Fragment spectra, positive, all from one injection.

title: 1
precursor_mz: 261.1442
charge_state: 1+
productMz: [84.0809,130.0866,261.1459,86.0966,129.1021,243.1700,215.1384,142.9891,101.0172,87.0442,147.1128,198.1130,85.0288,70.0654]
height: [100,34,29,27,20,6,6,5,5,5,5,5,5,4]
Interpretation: [M+H]+ of C11H20N2O5; best candidate, uncertain: 6-amino-2-(4-carboxybutanoylamino)hexanoic acid, NCCCCC(NC(=O)CCCC(=O)O)C(=O)O. Confidence 0.52. Elutes at 0.4 min.
Peaks:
  m/z 84.0809 C5H10N+
  m/z 85.0288 C4H5O2+
  m/z 86.0966 C5H12N+
  m/z 87.0442 C4H7O2+
  m/z 129.1021 C6H13N2O+
  m/z 130.0866 C6H12NO2+
  m/z 147.1128 C6H15N2O2+
  m/z 198.1130 C10H16NO3+ loss of CH5NO2
  m/z 215.1384 C10H19N2O3+ loss of CH2O2
  m/z 261.1459 precursor
Ranked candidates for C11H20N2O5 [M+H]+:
  6-amino-2-(4-carboxybutanoylamino)hexanoic acid, NCCCCC(NC(=O)CCCC(=O)O)C(=O)O: 0.52
  2-amino-6-(4-carboxybutanoylamino)hexanoic acid, NC(CCCCNC(=O)CCCC(=O)O)C(=O)O: 0.04
  something else: 0.44

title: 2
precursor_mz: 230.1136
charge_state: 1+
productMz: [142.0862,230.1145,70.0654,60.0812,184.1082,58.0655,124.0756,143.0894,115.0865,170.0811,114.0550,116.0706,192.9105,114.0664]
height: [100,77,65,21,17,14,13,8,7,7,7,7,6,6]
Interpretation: Best ion formula, uncertain: C9H16N3O4+. This scan alone may not settle the call. Confidence 0.89. Elutes at 0.4 min.
Peaks:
  m/z 58.0655 C3H8N+
  m/z 60.0812 C3H10N+
  m/z 70.0654 C4H8N+
  m/z 114.0550 C5H8NO2+
  m/z 114.0664 C4H8N3O+
  m/z 115.0865 C5H11N2O+
  m/z 116.0706 C5H10NO2+
  m/z 124.0756 C7H10NO+
  m/z 142.0862 C7H12NO2+ loss of C2H4N2O2
  m/z 170.0811 C8H12NO3+ loss of CH4N2O
  m/z 184.1082 C8H14N3O2+ loss of CH2O2
  m/z 230.1145 precursor

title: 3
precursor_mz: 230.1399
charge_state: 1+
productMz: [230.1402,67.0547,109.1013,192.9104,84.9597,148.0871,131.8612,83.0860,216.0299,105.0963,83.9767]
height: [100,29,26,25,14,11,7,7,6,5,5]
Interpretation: Best ion formula, uncertain: C12H16N5+. The call may need more than this one scan. Confidence 0.71. Elutes at 4.1 min.
Peaks:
  m/z 67.0547 C5H7+
  m/z 83.0860 C6H11+
  m/z 109.1013 C8H13+
  m/z 148.0871 C8H10N3+ loss of C4H6N2
  m/z 230.1402 precursor
Ranked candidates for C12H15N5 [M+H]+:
  Cc1cc(Nc2cc(C)nc(C)n2)nc(C)n1: 0.22
  Cc1cc(Nc2nc(C)cc(C)n2)nc(C)n1 (in silico): 0.03
  something else: 0.75

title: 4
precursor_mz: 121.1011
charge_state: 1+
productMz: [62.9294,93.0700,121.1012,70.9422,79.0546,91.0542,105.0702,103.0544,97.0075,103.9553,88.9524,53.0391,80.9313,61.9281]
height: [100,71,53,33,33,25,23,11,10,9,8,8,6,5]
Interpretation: The ion is C9H13+. Confidence 0.99. Elutes at 4.4 min.
Peaks:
  m/z 53.0391 C4H5+ loss of C5H8
  m/z 79.0546 C6H7+ loss of C3H6
  m/z 91.0542 C7H7+ loss of C2H6
  m/z 93.0700 C7H9+ loss of C2H4
  m/z 105.0702 C8H9+ loss of CH4
  m/z 121.1012 precursor

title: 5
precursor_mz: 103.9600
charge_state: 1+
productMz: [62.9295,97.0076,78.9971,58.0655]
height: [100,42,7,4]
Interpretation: Likely inorganic or metal-containing ion. Confidence 0.80. Elutes at 4.5 min.

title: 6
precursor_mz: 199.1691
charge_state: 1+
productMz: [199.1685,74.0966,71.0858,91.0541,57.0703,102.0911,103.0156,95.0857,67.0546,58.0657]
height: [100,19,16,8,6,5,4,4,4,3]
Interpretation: Ion C12H23O2+, likely [M+H]+ of C12H22O2; structure open. Confidence 0.72. Elutes at 6.0 min.
Peaks:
  m/z 57.0703 C4H9+
  m/z 67.0546 C5H7+
  m/z 71.0858 C5H11+
  m/z 91.0541 C7H7+
  m/z 95.0857 C7H11+
  m/z 199.1685 precursor
Ranked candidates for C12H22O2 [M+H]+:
  Allyl nonanoate, C=CCOC(=O)CCCCCCCC: 0.41
  something else: 0.59

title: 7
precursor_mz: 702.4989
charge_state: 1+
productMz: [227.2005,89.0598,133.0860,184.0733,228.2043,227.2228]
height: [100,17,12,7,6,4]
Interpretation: [M+NH4]+ of C34H68O13; probably CCCCCCCCCCCC(=O)OCCOCCOCCOCCOCCOCCOCCOCCOCCOCCOCCO or a near isomer. Confidence 0.74. Elutes at 6.7 min.
Peaks:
  m/z 89.0598 C4H9O2+
  m/z 133.0860 C6H13O3+
  m/z 227.2005 C14H27O2+
Ranked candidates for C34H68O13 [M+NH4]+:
  CCCCCCCCCCCC(=O)OCCOCCOCCOCCOCCOCCOCCOCCOCCOCCOCCO: 0.74
  something else: 0.26

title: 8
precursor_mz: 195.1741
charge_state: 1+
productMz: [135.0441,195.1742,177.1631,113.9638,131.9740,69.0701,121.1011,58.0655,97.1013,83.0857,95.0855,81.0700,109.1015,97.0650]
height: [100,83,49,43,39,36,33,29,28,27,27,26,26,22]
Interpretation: The ion is C13H23O+. Confidence 1.00. Elutes at 7.0 min.
Peaks:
  m/z 69.0701 C5H9+
  m/z 81.0700 C6H9+
  m/z 83.0857 C6H11+
  m/z 95.0855 C7H11+
  m/z 97.0650 C6H9O+ loss of C7H14
  m/z 97.1013 C7H13+ loss of C6H10O
  m/z 109.1015 C8H13+ loss of C5H10O
  m/z 121.1011 C9H13+ loss of C4H10O
  m/z 177.1631 C13H21+ loss of H2O
  m/z 195.1742 precursor

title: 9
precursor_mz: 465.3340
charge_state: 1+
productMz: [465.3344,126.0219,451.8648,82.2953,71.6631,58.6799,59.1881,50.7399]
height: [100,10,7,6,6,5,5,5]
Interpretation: The ion is C29H46NaO3+. This ion alone may not settle the call. Elutes at 7.7 min.

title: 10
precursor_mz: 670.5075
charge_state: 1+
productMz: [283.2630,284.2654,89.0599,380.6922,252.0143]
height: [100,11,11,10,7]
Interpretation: [M+NH4]+ of C34H68O11; a weak lead is CCCCCCCCCCCCCCCC(=O)OCCOCCOCCOCCOCCOCCOCCOCCOCCO or something close to it. Confidence 0.69. Elutes at 8.1 min.
Peaks:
  m/z 89.0599 C4H9O2+
  m/z 283.2630 C18H35O2+
Ranked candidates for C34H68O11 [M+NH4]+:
  CCCCCCCCCCCCCCCC(=O)OCCOCCOCCOCCOCCOCCOCCOCCOCCO: 0.69
  something else: 0.31

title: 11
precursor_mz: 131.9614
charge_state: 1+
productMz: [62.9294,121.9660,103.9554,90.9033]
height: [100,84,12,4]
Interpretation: Likely inorganic or metal-containing ion. Confidence 0.80. Elutes at 8.1 min.

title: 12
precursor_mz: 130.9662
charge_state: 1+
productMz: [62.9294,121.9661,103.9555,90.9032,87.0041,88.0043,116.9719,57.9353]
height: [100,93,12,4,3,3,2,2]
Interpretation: Likely inorganic or metal-containing ion. Confidence 0.80. Elutes at 8.5 min.

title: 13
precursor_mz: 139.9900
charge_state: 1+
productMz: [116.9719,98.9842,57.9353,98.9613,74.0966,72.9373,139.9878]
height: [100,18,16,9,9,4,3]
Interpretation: Likely inorganic or metal-containing ion. Confidence 0.80. Elutes at 8.7 min.

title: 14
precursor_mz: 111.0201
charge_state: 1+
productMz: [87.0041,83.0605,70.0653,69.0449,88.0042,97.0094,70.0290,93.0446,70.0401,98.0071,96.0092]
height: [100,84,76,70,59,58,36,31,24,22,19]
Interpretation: Formula: undetermined. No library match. Elutes at 9.2 min.

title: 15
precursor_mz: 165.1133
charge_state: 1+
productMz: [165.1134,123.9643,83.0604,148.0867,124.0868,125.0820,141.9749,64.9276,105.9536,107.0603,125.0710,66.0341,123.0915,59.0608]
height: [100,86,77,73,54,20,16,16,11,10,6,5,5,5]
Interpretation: The ion is C8H13N4+. Confidence 1.00. Elutes at 11.8 min.
Peaks:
  m/z 59.0608 C2H7N2+
  m/z 66.0341 C4H4N+ loss of C4H9N3
  m/z 83.0604 C4H7N2+ loss of C4H6N2
  m/z 107.0603 C6H7N2+ loss of C2H6N2
  m/z 123.0915 C7H11N2+ loss of CH2N2
  m/z 124.0868 C6H10N3+ loss of C2H3N
  m/z 125.0820 C5H9N4+ loss of C3H4
  m/z 148.0867 C8H10N3+ loss of NH3
  m/z 165.1134 precursor

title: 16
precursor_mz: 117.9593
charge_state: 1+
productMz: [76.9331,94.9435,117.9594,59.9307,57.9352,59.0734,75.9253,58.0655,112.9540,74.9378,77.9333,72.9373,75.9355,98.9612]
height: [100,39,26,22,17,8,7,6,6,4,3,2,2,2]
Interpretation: Likely inorganic or metal-containing ion. Confidence 0.80. Elutes at 11.9 min.

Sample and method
Organism or sample type: Homo sapiens
MS platform: Q Exactive
Method: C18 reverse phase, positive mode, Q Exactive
Material: stool
Extract: ethanol-water (9:1)
Time: visit 1
Treatment: sleep restriction/sleep loss
Dataset: ONR Primary - Stool
Repository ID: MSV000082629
